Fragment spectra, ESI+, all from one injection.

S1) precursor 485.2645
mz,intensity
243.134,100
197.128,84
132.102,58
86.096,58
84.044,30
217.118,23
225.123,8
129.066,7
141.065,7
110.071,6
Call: Possibly a dimer of the ion at 243.134. Small ions: 141.065 C6H9N2O2+, 129.066 C5H9N2O2+, 86.096 C5H12N+, 84.044 C4H6NO+. Commonly read as 86.096 (leucine or isoleucine immonium), 84.044 (glutamate or glutamine fragment), though other structures fit. Ranked ion formulas (unconfirmed): C27H37N2O6+, score 0.33. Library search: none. It comes off at 2.0 min.

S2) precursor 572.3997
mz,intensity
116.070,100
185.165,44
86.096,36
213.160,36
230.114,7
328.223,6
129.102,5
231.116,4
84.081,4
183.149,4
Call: Small ions: 116.070 C5H10NO2+, 86.096 C5H12N+. Commonly read as 86.096 (leucine or isoleucine immonium), though other structures fit. Formula: undetermined. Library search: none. It comes off at 1.8 min.

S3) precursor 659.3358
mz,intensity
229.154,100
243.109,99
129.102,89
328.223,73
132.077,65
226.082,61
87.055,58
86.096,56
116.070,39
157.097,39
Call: Small ions: 116.070 C5H10NO2+, 87.055 C3H7N2O+, 86.096 C5H12N+. Formula: undetermined. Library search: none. It comes off at 1.9 min.

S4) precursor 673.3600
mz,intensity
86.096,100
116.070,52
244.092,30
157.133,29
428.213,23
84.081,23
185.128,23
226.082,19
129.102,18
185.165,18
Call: Small ions: 116.070 C5H10NO2+, 86.096 C5H12N+, 84.081 C5H10N+. Commonly read as 86.096 (leucine or isoleucine immonium), 84.081 (lysine or pipecolate immonium), though other structures fit. Formula: undetermined. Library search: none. It comes off at 1.8 min.

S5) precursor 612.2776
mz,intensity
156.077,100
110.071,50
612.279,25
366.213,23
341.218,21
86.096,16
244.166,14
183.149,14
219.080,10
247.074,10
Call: Small ions: 86.096 C5H12N+. Commonly read as 86.096 (leucine or isoleucine immonium), though other structures fit. Ranked ion formulas (unconfirmed): C28H42N3O12+, score 0.14. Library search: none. It comes off at 1.7 min.

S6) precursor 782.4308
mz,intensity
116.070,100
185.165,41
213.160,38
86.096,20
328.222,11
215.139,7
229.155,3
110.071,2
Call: Small ions: 116.070 C5H10NO2+, 86.096 C5H12N+. Commonly read as 86.096 (leucine or isoleucine immonium), though other structures fit. Formula: undetermined. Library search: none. It comes off at 1.7 min.

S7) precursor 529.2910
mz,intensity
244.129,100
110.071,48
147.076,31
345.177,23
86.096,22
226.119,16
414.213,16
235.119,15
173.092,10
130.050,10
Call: Small ions: 173.092 C7H13N2O3+, 147.076 C5H11N2O3+, 130.050 C5H8NO3+, 86.096 C5H12N+. Commonly read as 86.096 (leucine or isoleucine immonium), though other structures fit. Formula: undetermined. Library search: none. It comes off at 1.6 min.

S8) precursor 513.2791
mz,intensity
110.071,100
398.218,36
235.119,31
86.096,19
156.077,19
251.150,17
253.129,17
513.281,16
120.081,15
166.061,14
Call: Likely formula C26H36N6O5 ([M+H]+, ion C26H37N6O5+). This scan alone may not settle the call. It comes off at 1.9 min.
Structure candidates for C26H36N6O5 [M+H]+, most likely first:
- 0.25 Angiotensin I/II (5-8), CCC(C)C(N)C(=O)NC(Cc1cnc[nH]1)C(=O)N1CCCC1C(=O)NC(Cc1ccccc1)C(=O)O
- 0.08 CC(C)CC(N)C(=O)NC(Cc1cnc[nH]1)C(=O)N1CCCC1C(=O)NC(Cc1ccccc1)C(=O)O (in silico)
- 0.67 not listed
Peaks:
- 86.096 C5H12N+
- 110.071 C5H8N3+
- 120.081 C8H10N+
- 156.077 C6H10N3O2+
- 166.061 C7H8N3O2+
- 235.119 C11H15N4O2+
- 251.150 C12H19N4O2+
- 253.129 C11H17N4O3+
- 398.218 C21H28N5O3+
- 513.281 precursor

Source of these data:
Source: Bacillus cereus
Acquired on: Q Exactive
Study design: Bacillus cereus AH187 wild type and mutant strains were grown on solid LB medium for 48 h. The design compares mutants with the wild type by untargeted mass spectrometry.
Preparation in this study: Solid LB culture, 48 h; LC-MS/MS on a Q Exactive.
Sample: genotype: cesD mutant; strain: AH187; time: 48 h; medium: LB agar
Title: Baccereus
